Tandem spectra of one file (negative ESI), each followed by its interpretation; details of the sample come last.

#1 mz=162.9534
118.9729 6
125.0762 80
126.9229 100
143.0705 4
Tentative composition C6H3Cl2O-. What was isolated is the M+2 isotope of that ion. RT 2847 s. CE 35.

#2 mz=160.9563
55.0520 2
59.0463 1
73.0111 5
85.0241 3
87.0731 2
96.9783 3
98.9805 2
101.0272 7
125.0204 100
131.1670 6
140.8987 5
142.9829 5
Tentative composition C6H3Cl2O-. A better scan would help confirm this. Some main peaks are unassigned, so the spectrum may be mixed. RT 2848 s. CE 35.

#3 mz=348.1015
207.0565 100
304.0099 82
[M-H]- of C16H19N3O4S; a weak lead is Ampicillin, CC1(C)SC2C(NC(=O)C(N)c3ccccc3)C(=O)N2C1C(=O)O or something close to it. A better scan would help confirm this. Confidence 0.54. RT 2848 s. CE 35.
Peaks: 207.0565 C13H7N2O-
Chance of each structure for C16H19N3O4S [M-H]-: Ampicillin, CC1(C)SC2C(NC(=O)C(N)c3ccccc3)C(=O)N2C1C(=O)O, p=0.54 | Penicillin T, CC1(C)SC2C(NC(=O)Cc3ccc(N)cc3)C(=O)N2C1C(=O)O, p=0.04 | not listed, p=0.42

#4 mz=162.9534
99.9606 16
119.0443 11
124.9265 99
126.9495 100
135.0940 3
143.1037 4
Reads as inorganic or metal-containing ion. Confidence 0.65. RT 2849 s. CE 35.

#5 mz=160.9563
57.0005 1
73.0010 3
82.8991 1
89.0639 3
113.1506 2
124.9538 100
Tentative composition C6H3Cl2O-. A better scan would help confirm this. Some main peaks are unassigned, so the spectrum may be mixed. RT 2850 s. CE 35.

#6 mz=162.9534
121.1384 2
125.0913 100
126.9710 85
Reads as inorganic or metal-containing ion. A better scan would help confirm this. Confidence 0.78. RT 2851 s. CE 35.

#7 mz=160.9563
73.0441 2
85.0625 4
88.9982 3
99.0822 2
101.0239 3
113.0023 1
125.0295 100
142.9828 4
Tentative composition C6H3Cl2O-. A better scan would help confirm this. Some main peaks are unassigned, so the spectrum may be mixed. RT 2852 s. CE 35.

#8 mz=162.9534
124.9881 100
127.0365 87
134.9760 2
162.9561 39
Reads as inorganic or metal-containing ion. A better scan would help confirm this. Confidence 0.78. RT 2852 s. CE 35.

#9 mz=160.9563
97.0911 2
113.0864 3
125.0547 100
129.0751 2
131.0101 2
Tentative composition C6H3Cl2O-. A better scan would help confirm this. Some main peaks are unassigned, so the spectrum may be mixed. RT 2853 s. CE 35.

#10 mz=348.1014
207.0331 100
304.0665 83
[M-H]- of C16H19N3O4S; a weak lead is Ampicillin, CC1(C)SC2C(NC(=O)C(N)c3ccccc3)C(=O)N2C1C(=O)O or something close to it. A better scan would help confirm this. Confidence 0.54. RT 2854 s. CE 35.
Peaks: 304.0665 C15H14NO4S- (CH4N2 lost)
Chance of each structure for C16H19N3O4S [M-H]-: Ampicillin, CC1(C)SC2C(NC(=O)C(N)c3ccccc3)C(=O)N2C1C(=O)O, p=0.54 | Penicillin T, CC1(C)SC2C(NC(=O)Cc3ccc(N)cc3)C(=O)N2C1C(=O)O, p=0.04 | not listed, p=0.42

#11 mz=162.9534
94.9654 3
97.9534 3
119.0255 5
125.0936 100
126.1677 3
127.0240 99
Reads as inorganic or metal-containing ion. A better scan would help confirm this. Confidence 0.78. RT 2854 s. CE 35.

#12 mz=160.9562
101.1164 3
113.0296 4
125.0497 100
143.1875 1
Tentative composition C6H3Cl2O-. Possibly formed in the source. Some main peaks are unassigned, so the spectrum may be mixed. RT 2855 s. CE 35.

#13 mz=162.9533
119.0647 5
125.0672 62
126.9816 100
Reads as inorganic or metal-containing ion. A better scan would help confirm this. Confidence 0.78. RT 2856 s. CE 35.

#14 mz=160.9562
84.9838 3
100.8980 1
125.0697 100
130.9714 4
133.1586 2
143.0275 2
Tentative composition C6H3Cl2O-. Possibly formed in the source. Some main peaks are unassigned, so the spectrum may be mixed. RT 2857 s. CE 35.

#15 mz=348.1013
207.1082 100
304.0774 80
Tentative composition C16H18N3O4S-. A better scan would help confirm this. RT 2859 s. CE 35.

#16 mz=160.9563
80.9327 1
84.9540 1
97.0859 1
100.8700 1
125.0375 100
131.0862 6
Tentative composition C6H3Cl2O-. Possibly formed in the source. Some main peaks are unassigned, so the spectrum may be mixed. RT 2859 s. CE 35.

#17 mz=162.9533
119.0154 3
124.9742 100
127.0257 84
Reads as inorganic or metal-containing ion. A better scan would help confirm this. Confidence 0.78. RT 2860 s. CE 35.

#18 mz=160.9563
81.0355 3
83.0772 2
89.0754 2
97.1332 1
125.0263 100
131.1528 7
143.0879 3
Tentative composition C6H3Cl2O-. Possibly formed in the source. Some main peaks are unassigned, so the spectrum may be mixed. RT 2861 s. CE 35.

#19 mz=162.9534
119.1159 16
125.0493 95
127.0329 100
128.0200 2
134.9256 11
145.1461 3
Reads as inorganic or metal-containing ion. A better scan would help confirm this. Confidence 0.78. RT 2861 s. CE 35.

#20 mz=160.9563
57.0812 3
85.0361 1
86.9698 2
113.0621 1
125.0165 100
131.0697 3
Tentative composition C6H3Cl2O-. Possibly formed in the source. Some main peaks are unassigned, so the spectrum may be mixed. RT 2863 s. CE 35.

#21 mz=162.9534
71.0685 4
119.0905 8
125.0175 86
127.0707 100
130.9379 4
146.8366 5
Reads as inorganic or metal-containing ion. A better scan would help confirm this. Confidence 0.78. RT 2863 s. CE 35.

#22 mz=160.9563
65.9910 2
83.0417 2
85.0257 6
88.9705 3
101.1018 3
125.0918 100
Tentative composition C6H3Cl2O-. Possibly formed in the source. Some main peaks are unassigned, so the spectrum may be mixed. RT 2864 s. CE 35.

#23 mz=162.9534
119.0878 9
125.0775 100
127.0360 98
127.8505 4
Reads as inorganic or metal-containing ion. A better scan would help confirm this. Confidence 0.78. RT 2865 s. CE 35.

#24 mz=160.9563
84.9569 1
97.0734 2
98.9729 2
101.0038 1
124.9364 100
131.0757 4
Tentative composition C6H3Cl2O-. Possibly formed in the source. RT 2866 s. CE 35.

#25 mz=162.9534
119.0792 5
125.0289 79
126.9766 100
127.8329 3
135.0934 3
Reads as inorganic or metal-containing ion. A better scan would help confirm this. Confidence 0.77. RT 2867 s. CE 35.

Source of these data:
Listed for the study as a whole: Jatropha curcas, blank sample
Instrument: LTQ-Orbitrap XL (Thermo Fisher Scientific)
Sample metadata: organism: Jatropha curcas; dev stage: stage 3; isolate: KDRI2022_SE15_JC0003; tissue: fruit
Dataset: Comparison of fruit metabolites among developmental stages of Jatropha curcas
